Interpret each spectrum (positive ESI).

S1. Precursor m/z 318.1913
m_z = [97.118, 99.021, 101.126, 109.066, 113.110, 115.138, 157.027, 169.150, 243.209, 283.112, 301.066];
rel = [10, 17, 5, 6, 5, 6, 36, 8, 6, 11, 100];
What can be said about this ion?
Composition C15H28NO6+; not identified further. This scan alone may not settle the call. Some main peaks are unassigned, so the spectrum may be mixed. Observed at 0.9 min.

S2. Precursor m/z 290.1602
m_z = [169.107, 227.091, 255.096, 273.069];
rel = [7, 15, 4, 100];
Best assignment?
Composition C13H24NO6+; not identified further. This scan alone may not settle the call. Some main peaks are unassigned, so the spectrum may be mixed. Observed at 1.0 min.

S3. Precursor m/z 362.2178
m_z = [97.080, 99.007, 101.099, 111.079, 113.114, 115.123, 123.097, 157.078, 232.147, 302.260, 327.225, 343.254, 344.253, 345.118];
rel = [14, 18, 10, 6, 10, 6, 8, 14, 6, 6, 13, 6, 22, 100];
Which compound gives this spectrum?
Composition C17H32NO7+; not identified further. This scan alone may not settle the call. Some main peaks are unassigned, so the spectrum may be mixed. Observed at 1.2 min.

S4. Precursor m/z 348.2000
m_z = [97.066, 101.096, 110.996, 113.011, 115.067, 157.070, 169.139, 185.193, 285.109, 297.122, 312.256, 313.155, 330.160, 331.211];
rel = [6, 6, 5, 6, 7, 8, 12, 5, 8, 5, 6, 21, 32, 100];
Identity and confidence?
Ion formula probably C16H30NO7+. This scan alone may not settle the call. Some main peaks are unassigned, so the spectrum may be mixed. Observed at 1.3 min.

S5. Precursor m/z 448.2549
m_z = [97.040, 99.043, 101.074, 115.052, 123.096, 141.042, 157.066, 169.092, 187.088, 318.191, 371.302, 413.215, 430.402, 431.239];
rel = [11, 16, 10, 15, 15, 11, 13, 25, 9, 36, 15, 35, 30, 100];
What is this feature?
Low-mass fragments fit 97.040 C4H5N2O+. Observed at 1.4 min.

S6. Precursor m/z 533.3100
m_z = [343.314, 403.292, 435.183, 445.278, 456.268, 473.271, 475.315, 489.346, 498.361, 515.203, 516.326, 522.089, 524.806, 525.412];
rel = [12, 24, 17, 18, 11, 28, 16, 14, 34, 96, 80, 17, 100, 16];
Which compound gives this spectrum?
Ion formula probably C30H45O8+. This scan alone may not settle the call. Some main peaks are unassigned, so the spectrum may be mixed. Observed at 1.5 min.

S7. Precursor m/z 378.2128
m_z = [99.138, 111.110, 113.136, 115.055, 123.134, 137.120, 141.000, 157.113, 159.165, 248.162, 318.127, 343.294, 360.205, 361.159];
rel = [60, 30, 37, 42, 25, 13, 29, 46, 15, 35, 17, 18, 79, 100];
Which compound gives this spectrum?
Ion formula probably C17H32NO8+. This scan alone may not settle the call. Observed at 1.5 min.

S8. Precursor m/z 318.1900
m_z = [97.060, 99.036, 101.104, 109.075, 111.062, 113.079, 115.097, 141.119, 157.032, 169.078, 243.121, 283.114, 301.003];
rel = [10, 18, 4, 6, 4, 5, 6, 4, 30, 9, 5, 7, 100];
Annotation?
Composition C15H28NO6+; not identified further. This scan alone may not settle the call. Some main peaks are unassigned, so the spectrum may be mixed. Observed at 1.6 min.

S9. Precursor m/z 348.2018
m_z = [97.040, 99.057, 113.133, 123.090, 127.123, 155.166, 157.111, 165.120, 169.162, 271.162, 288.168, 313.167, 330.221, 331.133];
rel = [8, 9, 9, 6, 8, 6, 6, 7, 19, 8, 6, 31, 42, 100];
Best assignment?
Ion formula probably C16H30NO7+. This scan alone may not settle the call. Some main peaks are unassigned, so the spectrum may be mixed. Observed at 1.8 min.

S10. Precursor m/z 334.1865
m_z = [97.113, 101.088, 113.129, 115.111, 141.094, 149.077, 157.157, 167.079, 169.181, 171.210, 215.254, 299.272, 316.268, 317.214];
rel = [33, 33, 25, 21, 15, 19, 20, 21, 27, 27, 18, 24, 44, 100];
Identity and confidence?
Low-mass fragments fit 171.210 C12H27+. Observed at 1.8 min.

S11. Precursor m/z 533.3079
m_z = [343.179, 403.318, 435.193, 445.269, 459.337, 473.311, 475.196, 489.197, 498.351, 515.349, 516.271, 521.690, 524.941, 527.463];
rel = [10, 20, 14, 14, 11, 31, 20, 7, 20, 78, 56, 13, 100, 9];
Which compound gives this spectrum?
Ion formula probably C28H46NaO8+. This scan alone may not settle the call. Observed at 1.9 min.

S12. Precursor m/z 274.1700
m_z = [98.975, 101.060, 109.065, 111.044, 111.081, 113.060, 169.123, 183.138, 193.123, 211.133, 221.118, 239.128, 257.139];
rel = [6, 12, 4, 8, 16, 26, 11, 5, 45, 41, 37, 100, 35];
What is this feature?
Low-mass fragments fit 111.081 C7H11O+. Observed at 1.9 min.

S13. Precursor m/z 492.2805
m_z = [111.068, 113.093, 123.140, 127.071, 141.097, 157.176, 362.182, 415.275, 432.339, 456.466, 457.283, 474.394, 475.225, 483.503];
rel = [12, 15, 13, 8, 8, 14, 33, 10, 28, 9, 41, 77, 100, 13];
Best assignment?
Composition C23H42NO10+; not identified further. This scan alone may not settle the call. Some main peaks are unassigned, so the spectrum may be mixed. Observed at 2.0 min.

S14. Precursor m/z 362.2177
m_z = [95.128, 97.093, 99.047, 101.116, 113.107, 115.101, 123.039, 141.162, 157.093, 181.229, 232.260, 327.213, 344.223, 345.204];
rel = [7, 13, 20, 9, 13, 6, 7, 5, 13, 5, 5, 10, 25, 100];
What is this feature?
Composition C17H32NO7+; not identified further. This scan alone may not settle the call. Some main peaks are unassigned, so the spectrum may be mixed. Observed at 2.0 min.

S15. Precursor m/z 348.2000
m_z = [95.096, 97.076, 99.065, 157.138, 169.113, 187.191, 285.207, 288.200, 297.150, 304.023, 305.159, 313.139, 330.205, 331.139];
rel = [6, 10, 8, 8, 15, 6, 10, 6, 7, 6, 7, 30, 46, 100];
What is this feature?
Ion formula probably C16H30NO7+. This scan alone may not settle the call. Some main peaks are unassigned, so the spectrum may be mixed. Observed at 2.2 min.

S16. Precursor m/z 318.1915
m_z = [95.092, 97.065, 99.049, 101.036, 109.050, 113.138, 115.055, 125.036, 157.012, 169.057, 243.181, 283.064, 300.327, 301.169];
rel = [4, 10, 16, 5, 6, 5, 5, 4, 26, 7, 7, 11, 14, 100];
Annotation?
Composition C15H28NO6+; not identified further. This scan alone may not settle the call. Observed at 2.3 min.

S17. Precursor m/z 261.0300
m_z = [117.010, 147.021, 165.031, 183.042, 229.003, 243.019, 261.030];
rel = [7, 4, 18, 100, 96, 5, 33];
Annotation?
Likely metal adduct ion. Observed at 2.4 min.

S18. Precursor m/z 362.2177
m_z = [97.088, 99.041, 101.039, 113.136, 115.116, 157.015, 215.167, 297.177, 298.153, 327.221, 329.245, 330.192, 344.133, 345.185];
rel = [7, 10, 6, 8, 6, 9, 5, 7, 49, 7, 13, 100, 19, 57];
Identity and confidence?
Composition C17H32NO7+; not identified further. This scan alone may not settle the call. Observed at 2.4 min.

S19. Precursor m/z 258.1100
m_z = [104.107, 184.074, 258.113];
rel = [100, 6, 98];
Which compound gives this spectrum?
Candidate ion formulas, none certain: C8H21NO6P+ (86% of fragment height); C10H21KNO4+ (86% of fragment height). If C8H21NO6P+: fragments: 184.074 C5H15NO4P+, 104.107 C5H14NO+. Observed at 2.5 min.

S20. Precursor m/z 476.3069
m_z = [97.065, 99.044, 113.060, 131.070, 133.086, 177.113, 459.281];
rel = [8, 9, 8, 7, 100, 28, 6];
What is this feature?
[M+NH4]+ of C20H42O11, probably decaethylene glycol, OCCOCCOCCOCCOCCOCCOCCOCCOCCOCCO. Likely class: Organooxygen compounds. Observed at 2.5 min.
Chance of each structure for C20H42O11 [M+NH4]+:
  decaethylene glycol, OCCOCCOCCOCCOCCOCCOCCOCCOCCOCCO, p=83%
  not listed, p=17%
Fragment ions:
  459.281 C20H43O11+ (NH3 lost)
  177.113 C8H17O4+ from *CCOCCOCCOCCO
  133.086 C6H13O3+ from *CCOCCOCCO
  131.070 C6H11O3+
  113.060 C6H9O2+
  99.044 C5H7O2+
  97.065 C6H9O+

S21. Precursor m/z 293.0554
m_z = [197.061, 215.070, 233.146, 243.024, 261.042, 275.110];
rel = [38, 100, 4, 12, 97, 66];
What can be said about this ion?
Likely inorganic or metal-containing ion. This scan alone may not settle the call. Observed at 2.5 min.

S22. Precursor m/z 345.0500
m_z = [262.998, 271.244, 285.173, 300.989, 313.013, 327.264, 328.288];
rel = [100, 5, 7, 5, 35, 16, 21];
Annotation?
Candidate ion formulas, none certain: C11H13N4O7S+ (49% of fragment height). Observed at 2.6 min.

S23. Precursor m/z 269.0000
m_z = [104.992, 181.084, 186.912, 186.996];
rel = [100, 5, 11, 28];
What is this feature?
Reads as salt cluster ion (C6H9O6Na4+). This scan alone may not settle the call. Observed at 2.7 min.

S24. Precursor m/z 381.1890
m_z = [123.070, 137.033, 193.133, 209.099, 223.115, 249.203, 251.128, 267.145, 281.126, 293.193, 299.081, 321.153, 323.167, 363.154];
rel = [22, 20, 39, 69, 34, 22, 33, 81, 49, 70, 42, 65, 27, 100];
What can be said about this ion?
Ion formula probably C18H30NaO7+. This scan alone may not settle the call. Observed at 2.8 min.

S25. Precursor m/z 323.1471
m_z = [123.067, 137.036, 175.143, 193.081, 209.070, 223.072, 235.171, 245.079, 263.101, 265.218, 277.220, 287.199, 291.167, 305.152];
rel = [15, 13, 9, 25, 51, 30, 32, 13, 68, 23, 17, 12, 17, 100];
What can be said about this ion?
Ion formula probably C15H24NaO6+. This scan alone may not settle the call. Observed at 2.8 min.

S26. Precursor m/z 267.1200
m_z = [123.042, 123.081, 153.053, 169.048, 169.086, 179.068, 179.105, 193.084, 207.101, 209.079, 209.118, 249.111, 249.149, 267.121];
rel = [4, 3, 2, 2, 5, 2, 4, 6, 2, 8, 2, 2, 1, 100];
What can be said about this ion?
Ion C12H20NaO5+, likely [M+Na]+ of C12H20O5; structure open. Observed at 2.8 min.
Fragment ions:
  267.121 C12H20NaO5+ (precursor)
  249.111 C12H18NaO4+ (H2O lost)
  209.118 C12H17O3+ (H3NaO2 lost)
  209.079 C9H14NaO4+ (C3H6O lost)
  193.084 C9H14NaO3+ (C3H6O2 lost)
  179.105 C9H16NaO2+ (C3H4O3 lost)
  179.068 C8H12NaO3+ (C4H8O2 lost)
  169.086 C9H13O3+ (C3H7NaO2 lost)
  169.048 C6H10NaO4+ (C6H10O lost)
  153.053 C6H10NaO3+ (C6H10O2 lost)
  123.081 C8H11O+ (C4H9NaO4 lost)
  123.042 C5H8NaO2+ (C7H12O3 lost)

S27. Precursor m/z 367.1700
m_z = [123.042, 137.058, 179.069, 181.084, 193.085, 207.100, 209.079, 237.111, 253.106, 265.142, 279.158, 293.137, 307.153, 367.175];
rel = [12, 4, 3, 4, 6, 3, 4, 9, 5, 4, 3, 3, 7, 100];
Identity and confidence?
No annotation. Observed at 2.9 min.

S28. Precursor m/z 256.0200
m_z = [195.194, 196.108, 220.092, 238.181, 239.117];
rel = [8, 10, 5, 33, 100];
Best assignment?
Ion formula probably C9H10N3O2S2+. This scan alone may not settle the call. Some main peaks are unassigned, so the spectrum may be mixed. Observed at 2.9 min.

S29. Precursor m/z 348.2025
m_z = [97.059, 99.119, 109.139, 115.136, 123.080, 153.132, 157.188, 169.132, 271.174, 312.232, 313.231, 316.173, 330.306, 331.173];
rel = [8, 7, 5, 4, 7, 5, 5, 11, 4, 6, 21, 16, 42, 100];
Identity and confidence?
Ion formula probably C16H30NO7+. This scan alone may not settle the call. Observed at 2.9 min.

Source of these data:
Instrument: LTQ Velos ETD
Run type: pooled QC
Method: LC-MS/MS lipidomics, positive mode
Title: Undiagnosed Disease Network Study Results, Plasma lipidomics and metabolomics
